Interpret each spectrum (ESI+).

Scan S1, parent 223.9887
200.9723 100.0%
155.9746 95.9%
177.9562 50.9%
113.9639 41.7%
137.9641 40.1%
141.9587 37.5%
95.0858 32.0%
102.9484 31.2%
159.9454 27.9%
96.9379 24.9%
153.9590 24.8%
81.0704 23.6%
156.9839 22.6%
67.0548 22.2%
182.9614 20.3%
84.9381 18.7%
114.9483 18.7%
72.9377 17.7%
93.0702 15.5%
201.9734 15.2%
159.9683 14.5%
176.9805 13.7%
Likely inorganic or metal-containing ion. A better scan would help confirm this. (p = 0.78). tR 385 s.

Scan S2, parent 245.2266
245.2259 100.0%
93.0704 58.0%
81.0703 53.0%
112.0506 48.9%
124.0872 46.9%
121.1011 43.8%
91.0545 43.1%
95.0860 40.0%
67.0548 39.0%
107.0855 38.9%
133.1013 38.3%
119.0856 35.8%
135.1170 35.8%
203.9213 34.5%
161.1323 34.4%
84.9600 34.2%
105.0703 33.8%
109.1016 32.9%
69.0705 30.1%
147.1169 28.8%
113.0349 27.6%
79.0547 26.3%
Fragments with one fitting formula: 161.1323 C12H17+, 147.1169 C11H15+, 135.1170 C10H15+, 133.1013 C10H13+, 121.1011 C9H13+, 119.0856 C9H11+, 109.1016 C8H13+, 107.0855 C8H11+, 105.0703 C8H9+, 95.0860 C7H11+, 93.0704 C7H9+, 91.0545 C7H7+, 81.0703 C6H9+, 79.0547 C6H7+, 69.0705 C5H9+, 67.0548 C5H7+. Commonly read as 91.0545 (benzyl or tropylium), though other structures fit. No confident formula. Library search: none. tR 385 s.

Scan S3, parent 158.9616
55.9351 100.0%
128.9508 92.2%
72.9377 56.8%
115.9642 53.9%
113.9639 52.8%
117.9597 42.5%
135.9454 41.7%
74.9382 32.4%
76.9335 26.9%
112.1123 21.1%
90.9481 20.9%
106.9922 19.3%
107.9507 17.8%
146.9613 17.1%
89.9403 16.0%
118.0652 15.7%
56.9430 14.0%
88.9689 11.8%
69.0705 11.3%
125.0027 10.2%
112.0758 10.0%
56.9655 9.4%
Likely inorganic or metal-containing ion. (p = 0.80). tR 386 s.

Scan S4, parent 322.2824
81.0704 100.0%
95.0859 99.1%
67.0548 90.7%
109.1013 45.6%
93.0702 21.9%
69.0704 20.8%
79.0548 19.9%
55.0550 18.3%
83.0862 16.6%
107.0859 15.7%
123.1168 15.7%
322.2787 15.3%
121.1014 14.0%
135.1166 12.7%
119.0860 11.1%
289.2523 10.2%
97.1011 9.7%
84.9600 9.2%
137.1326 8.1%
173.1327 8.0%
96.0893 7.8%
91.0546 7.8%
Fragments with one fitting formula: 121.1014 C9H13+, 119.0860 C9H11+, 109.1013 C8H13+, 107.0859 C8H11+, 97.1011 C7H13+, 95.0859 C7H11+, 93.0702 C7H9+, 91.0546 C7H7+, 83.0862 C6H11+, 81.0704 C6H9+, 79.0548 C6H7+, 69.0704 C5H9+, 67.0548 C5H7+, 55.0550 C4H7+. No confident formula. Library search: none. tR 386 s.

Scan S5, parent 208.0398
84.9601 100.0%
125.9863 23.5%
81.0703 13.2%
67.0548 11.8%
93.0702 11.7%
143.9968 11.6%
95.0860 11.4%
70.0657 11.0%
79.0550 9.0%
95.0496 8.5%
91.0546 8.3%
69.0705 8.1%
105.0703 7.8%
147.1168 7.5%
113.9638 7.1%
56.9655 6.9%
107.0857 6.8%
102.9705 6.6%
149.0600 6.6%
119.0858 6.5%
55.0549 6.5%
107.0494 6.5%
Likely inorganic or metal-containing ion. A better scan would help confirm this. (p = 0.78). tR 386 s.

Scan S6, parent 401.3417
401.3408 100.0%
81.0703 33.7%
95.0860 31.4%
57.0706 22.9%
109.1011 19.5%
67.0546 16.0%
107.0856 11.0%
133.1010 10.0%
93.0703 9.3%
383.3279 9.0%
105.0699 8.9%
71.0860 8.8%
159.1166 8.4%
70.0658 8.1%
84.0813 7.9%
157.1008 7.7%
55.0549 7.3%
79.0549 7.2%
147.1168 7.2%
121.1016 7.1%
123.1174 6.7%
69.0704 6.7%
Fragments with one fitting formula: 159.1166 C12H15+, 157.1008 C12H13+, 147.1168 C11H15+, 133.1010 C10H13+, 123.1174 C9H15+, 121.1016 C9H13+, 109.1011 C8H13+, 107.0856 C8H11+, 105.0699 C8H9+, 95.0860 C7H11+, 93.0703 C7H9+, 84.0813 C5H10N+, 81.0703 C6H9+, 79.0549 C6H7+, 71.0860 C5H11+, 70.0658 C4H8N+, 69.0704 C5H9+, 67.0546 C5H7+, 57.0706 C4H9+, 55.0549 C4H7+. Commonly read as 84.0813 (lysine or pipecolate immonium), 70.0658 (proline immonium), though other structures fit. No confident formula. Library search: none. tR 387 s.

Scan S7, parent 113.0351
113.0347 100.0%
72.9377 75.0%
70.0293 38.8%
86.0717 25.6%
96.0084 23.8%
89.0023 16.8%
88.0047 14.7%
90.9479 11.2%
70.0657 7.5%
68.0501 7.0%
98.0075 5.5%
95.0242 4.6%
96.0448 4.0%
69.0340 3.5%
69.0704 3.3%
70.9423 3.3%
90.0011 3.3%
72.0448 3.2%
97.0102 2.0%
The ion is C4H5N2O2+. A better scan would help confirm this. tR 387 s.

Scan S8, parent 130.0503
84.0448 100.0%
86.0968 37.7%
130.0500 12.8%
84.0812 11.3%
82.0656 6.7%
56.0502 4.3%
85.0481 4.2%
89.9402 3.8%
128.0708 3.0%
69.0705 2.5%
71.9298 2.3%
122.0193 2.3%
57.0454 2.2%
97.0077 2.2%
Likely Pyroglutamic acid, O=C1CCC(C(=O)O)N1 or a close isomer (C5H7NO3, [M+H]+). (p = 0.78). tR 387 s.
Assigned peaks: 56.0502: C3H6N+ (C2H2O3 lost); 84.0448: C4H6NO+ (CH2O2 lost); 130.0500: precursor
Possible structures for C5H7NO3 [M+H]+ (probability): Pyroglutamic acid, O=C1CCC(C(=O)O)N1: 0.44; 4-hydroxy-2,3-dihydro-1H-pyrrole-2-carboxylic acid, O=C(O)C1CC(O)=CN1: 0.03; other: 0.53

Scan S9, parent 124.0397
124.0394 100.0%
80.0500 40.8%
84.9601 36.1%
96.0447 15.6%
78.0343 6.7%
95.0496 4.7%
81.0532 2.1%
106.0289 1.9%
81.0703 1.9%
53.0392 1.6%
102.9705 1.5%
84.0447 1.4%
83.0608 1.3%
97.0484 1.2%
Likely nicotinic acid, O=C(O)c1cccnc1 or a close isomer (C6H5NO2, [M+H]+). Likely class: Pyridines and derivatives. (p = 0.72). tR 388 s.
Assigned peaks: 78.0343: C5H4N+ (CH2O2 lost); 80.0500: C5H6N+ (CO2 lost); 96.0447: C5H6NO+ (CO lost); 106.0289: C6H4NO+ (H2O lost); 124.0394: precursor
Possible structures for C6H5NO2 [M+H]+ (probability): nicotinic acid, O=C(O)c1cccnc1: 0.45; other: 0.55

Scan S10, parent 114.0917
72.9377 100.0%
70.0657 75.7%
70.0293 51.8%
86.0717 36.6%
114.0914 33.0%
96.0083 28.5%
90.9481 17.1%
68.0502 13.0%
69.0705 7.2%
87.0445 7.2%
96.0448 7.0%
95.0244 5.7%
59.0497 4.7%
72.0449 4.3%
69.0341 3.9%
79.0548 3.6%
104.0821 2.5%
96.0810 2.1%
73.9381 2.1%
Likely formula C6H11NO ([M+H]+, ion C6H12NO+). tR 389 s.

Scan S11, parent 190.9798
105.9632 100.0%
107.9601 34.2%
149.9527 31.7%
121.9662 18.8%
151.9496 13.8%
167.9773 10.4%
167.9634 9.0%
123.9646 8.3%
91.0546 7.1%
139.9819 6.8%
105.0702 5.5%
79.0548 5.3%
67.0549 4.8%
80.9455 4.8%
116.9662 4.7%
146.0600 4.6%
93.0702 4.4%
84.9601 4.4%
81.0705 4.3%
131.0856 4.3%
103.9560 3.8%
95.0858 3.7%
Likely inorganic or metal-containing ion. (p = 0.80). tR 389 s.

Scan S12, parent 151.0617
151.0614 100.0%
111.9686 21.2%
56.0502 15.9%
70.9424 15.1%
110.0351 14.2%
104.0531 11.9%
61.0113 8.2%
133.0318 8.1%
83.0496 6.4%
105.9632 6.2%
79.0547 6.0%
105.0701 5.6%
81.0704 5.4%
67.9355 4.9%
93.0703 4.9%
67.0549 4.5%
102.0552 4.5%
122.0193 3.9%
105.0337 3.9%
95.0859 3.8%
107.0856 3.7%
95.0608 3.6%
Best ion formula, uncertain: C6H7N4O+. tR 389 s.

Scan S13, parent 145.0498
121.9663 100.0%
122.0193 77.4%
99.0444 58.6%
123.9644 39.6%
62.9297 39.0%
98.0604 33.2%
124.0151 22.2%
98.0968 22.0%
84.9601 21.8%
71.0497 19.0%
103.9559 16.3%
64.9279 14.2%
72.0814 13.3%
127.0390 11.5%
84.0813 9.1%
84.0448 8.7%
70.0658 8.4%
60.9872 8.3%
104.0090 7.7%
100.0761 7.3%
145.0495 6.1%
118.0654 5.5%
The ion is C6H9O4+. Much of the strong signal is not assigned to this ion. tR 389 s.

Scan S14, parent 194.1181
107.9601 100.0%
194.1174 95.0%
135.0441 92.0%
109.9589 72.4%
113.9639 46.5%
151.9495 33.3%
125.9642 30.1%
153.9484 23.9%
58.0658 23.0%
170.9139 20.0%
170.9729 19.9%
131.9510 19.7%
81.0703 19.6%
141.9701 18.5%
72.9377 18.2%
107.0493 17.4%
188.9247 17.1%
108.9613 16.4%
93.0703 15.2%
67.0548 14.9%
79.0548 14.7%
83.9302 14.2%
Likely formula C11H15NO2 ([M+H]+, ion C11H16NO2+). Much of the strong signal is not assigned to this ion. tR 389 s.

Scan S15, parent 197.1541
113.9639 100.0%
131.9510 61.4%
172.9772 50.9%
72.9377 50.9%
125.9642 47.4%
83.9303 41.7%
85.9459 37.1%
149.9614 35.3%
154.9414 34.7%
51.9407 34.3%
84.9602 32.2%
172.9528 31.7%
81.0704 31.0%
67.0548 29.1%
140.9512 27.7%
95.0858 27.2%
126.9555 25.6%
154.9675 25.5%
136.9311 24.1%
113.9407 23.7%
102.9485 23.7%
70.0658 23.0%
Fragments with one fitting formula: 95.0858 C7H11+, 81.0704 C6H9+, 67.0548 C5H7+. No confident formula. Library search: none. tR 390 s.

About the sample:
Source: Mus musculus
Acquired on: Q Exactive Plus
Preparation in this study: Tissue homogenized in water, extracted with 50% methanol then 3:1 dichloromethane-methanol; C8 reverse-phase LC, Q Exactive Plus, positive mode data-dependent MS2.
Sample metadata: material: large intestine tissue; treatment: carnitine; time: 10 days of treatment; health: acute Chagas disease (T. cruzi infected); intestine segment position: C
Dataset: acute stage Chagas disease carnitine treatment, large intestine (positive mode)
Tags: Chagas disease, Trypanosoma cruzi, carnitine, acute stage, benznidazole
